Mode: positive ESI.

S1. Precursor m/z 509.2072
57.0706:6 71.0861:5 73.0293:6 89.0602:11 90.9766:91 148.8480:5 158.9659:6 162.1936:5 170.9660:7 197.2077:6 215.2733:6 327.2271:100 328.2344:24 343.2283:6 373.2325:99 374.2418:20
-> No formula scored well. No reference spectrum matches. Elutes at 6.7 min.

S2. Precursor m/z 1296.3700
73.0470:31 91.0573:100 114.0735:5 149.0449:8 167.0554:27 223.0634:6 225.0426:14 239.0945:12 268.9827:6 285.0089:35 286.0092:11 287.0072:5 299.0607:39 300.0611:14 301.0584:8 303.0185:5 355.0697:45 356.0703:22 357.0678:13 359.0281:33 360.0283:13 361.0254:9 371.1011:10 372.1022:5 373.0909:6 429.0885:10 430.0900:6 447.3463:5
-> Likely siloxane background ion. Estimated probability 0.95. Elutes at 6.7 min.

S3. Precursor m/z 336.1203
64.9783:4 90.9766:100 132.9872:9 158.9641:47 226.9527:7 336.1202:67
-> Best ion formula, uncertain: C18H19NNaO4+. This ion alone may not settle the call. Some main peaks are unassigned, so the spectrum may be mixed. Elutes at 6.7 min.

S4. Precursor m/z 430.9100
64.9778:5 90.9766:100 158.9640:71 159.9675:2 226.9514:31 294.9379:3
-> Likely inorganic or metal-containing ion. Estimated probability 0.80. Elutes at 6.7 min.

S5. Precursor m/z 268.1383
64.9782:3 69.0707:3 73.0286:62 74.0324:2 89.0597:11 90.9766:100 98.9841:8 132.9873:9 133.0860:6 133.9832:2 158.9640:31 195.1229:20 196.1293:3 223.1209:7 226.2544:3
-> Best ion formula, uncertain: C10H22NO7+. The call may need more than this one scan. Some main peaks are unassigned, so the spectrum may be mixed. Elutes at 6.8 min.

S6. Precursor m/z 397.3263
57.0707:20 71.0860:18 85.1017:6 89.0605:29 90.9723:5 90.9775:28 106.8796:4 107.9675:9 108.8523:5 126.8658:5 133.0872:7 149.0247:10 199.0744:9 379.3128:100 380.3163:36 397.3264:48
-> No formula scored well. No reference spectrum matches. Elutes at 6.8 min.

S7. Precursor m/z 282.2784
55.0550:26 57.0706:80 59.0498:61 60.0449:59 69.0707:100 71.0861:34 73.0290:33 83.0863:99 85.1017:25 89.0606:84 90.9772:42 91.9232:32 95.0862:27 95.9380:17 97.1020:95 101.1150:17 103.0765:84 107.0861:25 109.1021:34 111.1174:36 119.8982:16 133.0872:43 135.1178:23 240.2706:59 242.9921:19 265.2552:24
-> No formula scored well. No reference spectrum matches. Elutes at 6.8 min.

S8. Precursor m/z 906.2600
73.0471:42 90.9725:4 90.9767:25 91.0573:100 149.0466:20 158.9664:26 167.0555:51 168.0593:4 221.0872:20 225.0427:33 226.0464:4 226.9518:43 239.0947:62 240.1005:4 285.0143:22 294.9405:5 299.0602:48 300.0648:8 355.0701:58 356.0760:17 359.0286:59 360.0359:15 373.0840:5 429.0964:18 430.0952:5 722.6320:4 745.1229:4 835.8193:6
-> Likely siloxane background ion. Estimated probability 0.95. Elutes at 6.8 min.

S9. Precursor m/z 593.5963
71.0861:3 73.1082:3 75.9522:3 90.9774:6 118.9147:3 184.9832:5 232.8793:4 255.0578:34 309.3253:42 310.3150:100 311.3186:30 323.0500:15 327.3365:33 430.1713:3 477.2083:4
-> Best ion formula, uncertain: C38H77N2O2+. The call may need more than this one scan. Elutes at 6.8 min.

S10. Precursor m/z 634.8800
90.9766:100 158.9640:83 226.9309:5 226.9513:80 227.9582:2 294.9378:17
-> Likely inorganic or metal-containing ion. Estimated probability 0.80. Elutes at 6.8 min.

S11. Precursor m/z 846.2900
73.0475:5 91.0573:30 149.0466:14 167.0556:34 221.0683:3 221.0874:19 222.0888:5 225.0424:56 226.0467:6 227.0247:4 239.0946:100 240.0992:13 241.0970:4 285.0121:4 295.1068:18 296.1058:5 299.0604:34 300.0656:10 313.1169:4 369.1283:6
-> Likely siloxane background ion. Estimated probability 0.95. Elutes at 6.8 min.

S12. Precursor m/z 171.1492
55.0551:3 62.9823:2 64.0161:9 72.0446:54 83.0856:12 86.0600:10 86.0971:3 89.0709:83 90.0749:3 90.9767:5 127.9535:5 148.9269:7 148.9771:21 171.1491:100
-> Likely formula C9H18N2O ([M+H]+, ion C9H19N2O+). Estimated probability 0.87. Elutes at 6.8 min.
Structure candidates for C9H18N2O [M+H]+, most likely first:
3-Cyclohexyl-1,1-dimethylurea, CN(C)C(=O)NC1CCCCC1: 0.27
something else: 0.73
Peaks:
171.1491 precursor
89.0709 C3H9N2O+
86.0971 C5H12N+
86.0600 C4H8NO+
83.0856 C6H11+
72.0446 C3H6NO+

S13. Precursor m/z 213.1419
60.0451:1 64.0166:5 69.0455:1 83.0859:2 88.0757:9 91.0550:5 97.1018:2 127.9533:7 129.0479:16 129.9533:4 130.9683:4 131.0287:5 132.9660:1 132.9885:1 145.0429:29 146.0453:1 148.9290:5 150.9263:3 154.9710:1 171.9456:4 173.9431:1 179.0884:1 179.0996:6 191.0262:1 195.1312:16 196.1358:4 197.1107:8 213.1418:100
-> Losses from the precursor: H2O to 195.1312. No formula scored well. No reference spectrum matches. Elutes at 6.9 min.

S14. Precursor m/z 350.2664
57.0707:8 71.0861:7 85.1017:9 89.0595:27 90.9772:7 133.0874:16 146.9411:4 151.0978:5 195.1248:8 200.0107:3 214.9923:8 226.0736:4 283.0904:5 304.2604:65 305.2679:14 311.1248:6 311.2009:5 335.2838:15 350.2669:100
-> No formula scored well. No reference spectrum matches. Elutes at 6.9 min.

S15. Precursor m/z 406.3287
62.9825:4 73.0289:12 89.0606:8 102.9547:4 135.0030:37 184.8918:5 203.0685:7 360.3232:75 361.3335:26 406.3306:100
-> Best ion formula, uncertain: C25H44NO3+. This scan alone may not settle the call. Elutes at 6.9 min.

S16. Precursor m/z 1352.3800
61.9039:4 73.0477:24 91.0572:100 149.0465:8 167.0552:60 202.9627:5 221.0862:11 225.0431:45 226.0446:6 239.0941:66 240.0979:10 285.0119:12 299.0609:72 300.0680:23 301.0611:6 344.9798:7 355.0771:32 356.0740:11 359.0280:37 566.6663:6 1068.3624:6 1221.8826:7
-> Likely siloxane background ion. Estimated probability 0.95. Elutes at 6.9 min.

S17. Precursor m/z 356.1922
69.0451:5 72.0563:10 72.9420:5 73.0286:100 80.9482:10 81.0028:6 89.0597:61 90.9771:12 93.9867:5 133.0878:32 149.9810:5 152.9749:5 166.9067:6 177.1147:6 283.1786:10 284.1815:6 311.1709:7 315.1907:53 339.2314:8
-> No formula scored well. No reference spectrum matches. Elutes at 6.9 min.

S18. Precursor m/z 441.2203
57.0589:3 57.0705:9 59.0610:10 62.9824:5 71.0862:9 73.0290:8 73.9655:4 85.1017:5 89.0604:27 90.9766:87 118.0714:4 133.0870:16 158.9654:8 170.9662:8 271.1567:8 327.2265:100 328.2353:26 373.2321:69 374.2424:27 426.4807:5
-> No formula scored well. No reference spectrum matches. Elutes at 6.9 min.

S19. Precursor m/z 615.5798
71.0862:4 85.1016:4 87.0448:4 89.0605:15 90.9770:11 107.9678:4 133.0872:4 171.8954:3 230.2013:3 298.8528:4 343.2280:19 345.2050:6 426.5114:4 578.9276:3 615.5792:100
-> Best ion formula, uncertain: C38H76N2NaO2+. This ion alone may not settle the call. Elutes at 6.9 min.

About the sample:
MS platform: Q Exactive
Preparation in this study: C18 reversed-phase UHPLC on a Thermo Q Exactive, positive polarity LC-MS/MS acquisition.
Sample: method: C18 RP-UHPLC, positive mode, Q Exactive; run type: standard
Project: ONR HumanStudy
